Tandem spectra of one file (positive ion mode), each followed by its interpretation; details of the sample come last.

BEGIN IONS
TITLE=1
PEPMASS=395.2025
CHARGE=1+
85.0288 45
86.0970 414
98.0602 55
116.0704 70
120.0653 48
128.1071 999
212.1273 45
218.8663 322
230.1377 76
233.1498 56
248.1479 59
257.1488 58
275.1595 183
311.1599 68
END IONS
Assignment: Fragments with one fitting formula: 128.1071 C7H14NO+, 116.0704 C5H10NO2+, 98.0602 C5H8NO+, 86.0970 C5H12N+. Possible markers: 86.0970 (leucine or isoleucine immonium). Formula: undetermined. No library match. Eluted at 44 s.

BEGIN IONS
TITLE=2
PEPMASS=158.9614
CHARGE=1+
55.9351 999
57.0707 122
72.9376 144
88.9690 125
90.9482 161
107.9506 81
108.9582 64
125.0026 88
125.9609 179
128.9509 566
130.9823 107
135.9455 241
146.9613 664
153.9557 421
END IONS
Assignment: Likely inorganic or metal-containing ion. (p = 0.80). Eluted at 44 s.

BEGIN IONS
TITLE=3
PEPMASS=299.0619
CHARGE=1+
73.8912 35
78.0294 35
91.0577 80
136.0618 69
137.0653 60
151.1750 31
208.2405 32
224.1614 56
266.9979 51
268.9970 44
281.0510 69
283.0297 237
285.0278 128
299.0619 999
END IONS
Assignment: Likely metal adduct ion. (p = 0.52). Eluted at 45 s.

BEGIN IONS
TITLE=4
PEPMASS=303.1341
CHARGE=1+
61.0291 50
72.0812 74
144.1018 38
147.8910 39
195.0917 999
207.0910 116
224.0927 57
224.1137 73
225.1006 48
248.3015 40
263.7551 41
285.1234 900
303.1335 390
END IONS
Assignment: Tentatively Aspergillspin B, OCC(O)C(O)CC(O)c1nccc2c1[nH]c1ccccc12 (C16H18N2O4, [M+H]+). (p = 0.53). Eluted at 59 s.
Ranked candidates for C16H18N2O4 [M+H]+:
- 0.53 Aspergillspin B, OCC(O)C(O)CC(O)c1nccc2c1[nH]c1ccccc12
- 0.47 other
Fragment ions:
- 61.0291 C2H5O2+
- 72.0812 C4H10N+
- 195.0917 C13H11N2+
- 224.0927 C11H14NO4+ (C5H5N lost)
- 285.1234 C16H17N2O3+ (H2O lost)
- 303.1335 precursor

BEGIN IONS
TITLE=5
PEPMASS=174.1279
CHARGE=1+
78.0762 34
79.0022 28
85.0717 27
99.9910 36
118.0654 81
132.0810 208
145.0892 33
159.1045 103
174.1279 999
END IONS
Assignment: Tentatively 2,2,4-Trimethyl-1,2-dihydroquinoline, CC1=CC(C)(C)Nc2ccccc21 or a related isomer (C12H15N, [M+H]+). (p = 0.53). Eluted at 60 s.
Ranked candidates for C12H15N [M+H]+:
- 0.32 2,2,4-Trimethyl-1,2-dihydroquinoline, CC1=CC(C)(C)Nc2ccccc21
- 0.68 other
Fragment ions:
- 118.0654 C8H8N+ (C4H8 lost)
- 132.0810 C9H10N+ (C3H6 lost)
- 145.0892 C10H11N+•
- 159.1045 C11H13N+•
- 174.1279 precursor

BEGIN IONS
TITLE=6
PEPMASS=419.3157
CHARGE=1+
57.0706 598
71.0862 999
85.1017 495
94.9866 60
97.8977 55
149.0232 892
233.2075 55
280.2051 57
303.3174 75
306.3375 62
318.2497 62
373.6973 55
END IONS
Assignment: C26H43O4+; most likely C26H42O4 as [M+H]+. No structure assigned. Likely class: Benzene and substituted derivatives. (p = 0.96). Eluted at 68 s.
Ranked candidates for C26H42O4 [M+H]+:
- 0.30 Diisononyl phthalate, CC(C)CCCCCCOC(=O)c1ccccc1C(=O)OCCCCCCC(C)C
- 0.05 Bis(3,5,5-trimethylhexyl) phthalate, CC(CCOC(=O)c1ccccc1C(=O)OCCC(C)CC(C)(C)C)CC(C)(C)C
- 0.03 bis(2,4-dimethylheptyl) benzene-1,2-dicarboxylate, CCCC(C)CC(C)COC(=O)c1ccccc1C(=O)OCC(C)CC(C)CCC
- 0.62 other
Fragment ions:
- 57.0706 C4H9+
- 71.0862 C5H11+
- 85.1017 C6H13+
- 149.0232 C8H5O3+

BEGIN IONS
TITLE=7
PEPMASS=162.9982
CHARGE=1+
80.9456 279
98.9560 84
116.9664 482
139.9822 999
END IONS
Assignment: Likely inorganic or metal-containing ion. (p = 0.80). Eluted at 74 s.

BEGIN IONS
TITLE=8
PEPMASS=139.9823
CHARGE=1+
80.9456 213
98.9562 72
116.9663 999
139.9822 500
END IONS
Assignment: Likely inorganic or metal-containing ion. (p = 0.80). Eluted at 77 s.

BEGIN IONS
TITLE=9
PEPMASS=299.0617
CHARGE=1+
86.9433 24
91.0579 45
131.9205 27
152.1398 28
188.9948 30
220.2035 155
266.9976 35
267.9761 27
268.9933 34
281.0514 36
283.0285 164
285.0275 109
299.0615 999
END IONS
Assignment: Tentative composition C12H16N2O3PS+. This scan alone may not settle the call. Eluted at 87 s.

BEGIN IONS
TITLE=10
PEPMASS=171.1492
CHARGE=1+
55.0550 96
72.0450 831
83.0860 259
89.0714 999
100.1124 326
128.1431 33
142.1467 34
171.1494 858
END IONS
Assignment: C9H19N2O+; most likely C9H18N2O as [M+H]+. No structure assigned. (p = 0.89). Eluted at 87 s.
Ranked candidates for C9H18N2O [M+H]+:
- 0.28 3-Cyclohexyl-1,1-dimethylurea, CN(C)C(=O)NC1CCCCC1
- 0.72 other
Fragment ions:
- 55.0550 C4H7+
- 72.0450 C3H6NO+ (C6H13N lost)
- 83.0860 C6H11+ (C3H8N2O lost)
- 89.0714 C3H9N2O+ (C6H10 lost)
- 100.1124 C6H14N+ (C3H5NO lost)
- 171.1494 precursor

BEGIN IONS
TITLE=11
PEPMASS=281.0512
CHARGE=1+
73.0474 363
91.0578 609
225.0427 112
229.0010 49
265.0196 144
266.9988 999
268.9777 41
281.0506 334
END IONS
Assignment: Likely siloxane background ion. (p = 0.95). Eluted at 88 s.

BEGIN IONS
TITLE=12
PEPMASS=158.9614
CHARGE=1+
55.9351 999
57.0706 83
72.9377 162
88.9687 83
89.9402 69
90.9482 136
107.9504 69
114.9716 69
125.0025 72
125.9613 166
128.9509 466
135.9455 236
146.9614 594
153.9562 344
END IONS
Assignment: Likely inorganic or metal-containing ion. (p = 0.80). Eluted at 90 s.

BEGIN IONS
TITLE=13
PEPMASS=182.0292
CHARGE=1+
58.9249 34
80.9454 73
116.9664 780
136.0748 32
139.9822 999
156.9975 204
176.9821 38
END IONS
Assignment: Likely inorganic or metal-containing ion. (p = 0.80). Eluted at 91 s.

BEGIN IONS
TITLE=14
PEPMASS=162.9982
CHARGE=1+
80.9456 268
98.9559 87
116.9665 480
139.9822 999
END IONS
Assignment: Likely inorganic or metal-containing ion. (p = 0.80). Eluted at 94 s.

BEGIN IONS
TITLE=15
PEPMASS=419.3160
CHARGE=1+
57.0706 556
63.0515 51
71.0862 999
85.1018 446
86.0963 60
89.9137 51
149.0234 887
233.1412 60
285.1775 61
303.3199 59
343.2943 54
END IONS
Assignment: C26H43O4+; most likely C26H42O4 as [M+H]+. No structure assigned. Likely class: Benzene and substituted derivatives. (p = 0.97). Eluted at 99 s.
Ranked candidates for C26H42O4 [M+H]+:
- 0.30 Diisononyl phthalate, CC(C)CCCCCCOC(=O)c1ccccc1C(=O)OCCCCCCC(C)C
- 0.05 Bis(3,5,5-trimethylhexyl) phthalate, CC(CCOC(=O)c1ccccc1C(=O)OCCC(C)CC(C)(C)C)CC(C)(C)C
- 0.03 bis(2,4-dimethylheptyl) benzene-1,2-dicarboxylate, CCCC(C)CC(C)COC(=O)c1ccccc1C(=O)OCC(C)CC(C)CCC
- 0.62 other
Fragment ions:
- 57.0706 C4H9+
- 71.0862 C5H11+
- 85.1018 C6H13+
- 149.0234 C8H5O3+

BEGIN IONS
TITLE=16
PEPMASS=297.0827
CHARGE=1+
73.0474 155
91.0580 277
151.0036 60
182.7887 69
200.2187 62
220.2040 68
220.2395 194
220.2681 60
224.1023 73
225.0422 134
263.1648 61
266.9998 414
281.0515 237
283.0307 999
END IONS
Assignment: Likely iron adduct ion: FeC10H25O4S+. (p = 0.68). Eluted at 102 s.

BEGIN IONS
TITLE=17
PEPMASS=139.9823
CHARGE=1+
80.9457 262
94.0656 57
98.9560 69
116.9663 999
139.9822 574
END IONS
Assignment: Likely inorganic or metal-containing ion. (p = 0.80). Eluted at 103 s.

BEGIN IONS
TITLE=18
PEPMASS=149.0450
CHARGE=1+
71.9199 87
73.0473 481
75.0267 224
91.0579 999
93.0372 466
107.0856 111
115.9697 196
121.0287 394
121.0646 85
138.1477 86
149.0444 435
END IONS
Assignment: Formula: undetermined. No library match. Eluted at 119 s.

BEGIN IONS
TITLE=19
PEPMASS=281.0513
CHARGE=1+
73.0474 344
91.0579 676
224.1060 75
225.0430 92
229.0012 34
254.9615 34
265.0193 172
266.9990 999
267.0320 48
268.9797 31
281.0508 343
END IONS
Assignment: Likely siloxane background ion. (p = 0.95). Eluted at 119 s.

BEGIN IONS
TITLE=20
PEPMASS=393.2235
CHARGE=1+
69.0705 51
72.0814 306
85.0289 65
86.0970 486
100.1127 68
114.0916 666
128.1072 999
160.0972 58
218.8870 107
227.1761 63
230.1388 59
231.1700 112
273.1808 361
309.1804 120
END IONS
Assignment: C17H33N2O8+; most likely C17H32N2O8 as [M+H]+. No structure assigned. Likely class: Carboxylic acids and derivatives. (p = 0.86). Eluted at 123 s.
Fragment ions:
- 69.0705 C5H9+
- 72.0814 C4H10N+
- 85.0289 C4H5O2+
- 86.0970 C5H12N+
- 100.1127 C6H14N+
- 114.0916 C6H12NO+
- 128.1072 C7H14NO+
- 160.0972 C7H14NO3+
- 227.1761 C12H23N2O2+
- 230.1388 C11H20NO4+
- 231.1700 C11H23N2O3+
- 273.1808 C13H25N2O4+

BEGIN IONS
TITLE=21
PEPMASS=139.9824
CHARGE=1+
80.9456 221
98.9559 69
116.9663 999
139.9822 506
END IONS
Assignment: Likely inorganic or metal-containing ion. (p = 0.80). Eluted at 123 s.

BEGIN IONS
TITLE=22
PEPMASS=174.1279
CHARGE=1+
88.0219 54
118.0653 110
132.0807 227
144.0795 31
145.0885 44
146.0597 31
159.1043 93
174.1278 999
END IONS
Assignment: Tentatively 2,2,4-Trimethyl-1,2-dihydroquinoline, CC1=CC(C)(C)Nc2ccccc21 (C12H15N, [M+H]+). (p = 0.64). Eluted at 127 s.
Ranked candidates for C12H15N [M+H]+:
- 0.64 2,2,4-Trimethyl-1,2-dihydroquinoline, CC1=CC(C)(C)Nc2ccccc21
- 0.36 other
Fragment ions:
- 118.0653 C8H8N+ (C4H8 lost)
- 132.0807 C9H10N+ (C3H6 lost)
- 145.0885 C10H11N+•
- 159.1043 C11H13N+•
- 174.1278 precursor

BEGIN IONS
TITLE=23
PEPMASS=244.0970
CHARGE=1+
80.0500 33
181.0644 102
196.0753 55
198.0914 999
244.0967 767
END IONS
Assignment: C14H14NO3+; most likely C14H13NO3 as [M+H]+. No structure assigned. (p = 0.86). Eluted at 128 s.
Fragment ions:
- 181.0644 C13H9O+ (CH5NO2 lost)
- 196.0753 C13H10NO+ (CH4O2 lost)
- 198.0914 C13H12NO+ (CH2O2 lost)
- 244.0967 precursor

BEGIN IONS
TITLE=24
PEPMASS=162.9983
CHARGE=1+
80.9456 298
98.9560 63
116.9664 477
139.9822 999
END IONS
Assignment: Likely inorganic or metal-containing ion. (p = 0.80). Eluted at 131 s.

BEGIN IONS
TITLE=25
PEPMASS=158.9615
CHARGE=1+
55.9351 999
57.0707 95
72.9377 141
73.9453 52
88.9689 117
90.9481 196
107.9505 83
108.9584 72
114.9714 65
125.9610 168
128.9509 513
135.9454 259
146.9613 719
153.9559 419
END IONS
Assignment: Likely inorganic or metal-containing ion. (p = 0.80). Eluted at 134 s.

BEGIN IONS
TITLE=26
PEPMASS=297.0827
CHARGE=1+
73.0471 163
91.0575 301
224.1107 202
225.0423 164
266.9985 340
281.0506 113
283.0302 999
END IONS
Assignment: Likely iron adduct ion: FeC10H25O4S+. (p = 0.68). Eluted at 134 s.

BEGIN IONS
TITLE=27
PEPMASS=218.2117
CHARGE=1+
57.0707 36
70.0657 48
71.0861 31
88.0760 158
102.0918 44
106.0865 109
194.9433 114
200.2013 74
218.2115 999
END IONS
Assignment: Tentatively 2-[2-hydroxyethyl(octyl)amino]ethanol, CCCCCCCCN(CCO)CCO (C12H27NO2, [M+H]+). Likely class: Organonitrogen compounds. (p = 0.58). Eluted at 135 s.
Ranked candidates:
- 0.58 2-[2-hydroxyethyl(octyl)amino]ethanol, CCCCCCCCN(CCO)CCO as [M+H]+
- 0.07 Dodecanoic acid, CCCCCCCCCCCC(=O)O as [M+NH4]+
- 0.35 other
Fragment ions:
- 57.0707 C4H9+
- 70.0657 C4H8N+
- 71.0861 C5H11+
- 88.0760 C4H10NO+
- 102.0918 C5H12NO+
- 106.0865 C4H12NO2+
- 200.2013 C12H26NO+ (H2O lost)
- 218.2115 precursor

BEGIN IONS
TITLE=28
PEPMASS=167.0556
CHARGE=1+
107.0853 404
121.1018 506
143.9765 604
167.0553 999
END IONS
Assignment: Likely inorganic or metal-containing ion. This scan alone may not settle the call. (p = 0.74). Eluted at 135 s.

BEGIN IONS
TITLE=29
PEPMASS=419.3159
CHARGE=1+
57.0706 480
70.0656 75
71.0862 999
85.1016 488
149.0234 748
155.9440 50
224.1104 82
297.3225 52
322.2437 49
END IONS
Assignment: C26H43O4+; most likely C26H42O4 as [M+H]+. No structure assigned. Likely class: Benzene and substituted derivatives. (p = 0.97). Eluted at 141 s.
Ranked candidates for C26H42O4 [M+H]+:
- 0.30 Diisononyl phthalate, CC(C)CCCCCCOC(=O)c1ccccc1C(=O)OCCCCCCC(C)C
- 0.05 Bis(3,5,5-trimethylhexyl) phthalate, CC(CCOC(=O)c1ccccc1C(=O)OCCC(C)CC(C)(C)C)CC(C)(C)C
- 0.03 bis(2,4-dimethylheptyl) benzene-1,2-dicarboxylate, CCCC(C)CC(C)COC(=O)c1ccccc1C(=O)OCC(C)CC(C)CCC
- 0.62 other
Fragment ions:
- 57.0706 C4H9+
- 71.0862 C5H11+
- 85.1016 C6H13+
- 149.0234 C8H5O3+

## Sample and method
Listed for the study as a whole: Botrytis cinerea, Bacillus subtilis
Instrument: Q Exactive HF
Study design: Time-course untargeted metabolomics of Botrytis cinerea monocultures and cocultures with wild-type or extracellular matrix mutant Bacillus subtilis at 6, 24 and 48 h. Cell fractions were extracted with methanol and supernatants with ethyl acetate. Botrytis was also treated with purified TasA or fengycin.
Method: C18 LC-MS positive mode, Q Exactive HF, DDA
Project: Botrytis-Bacillus - Interaction
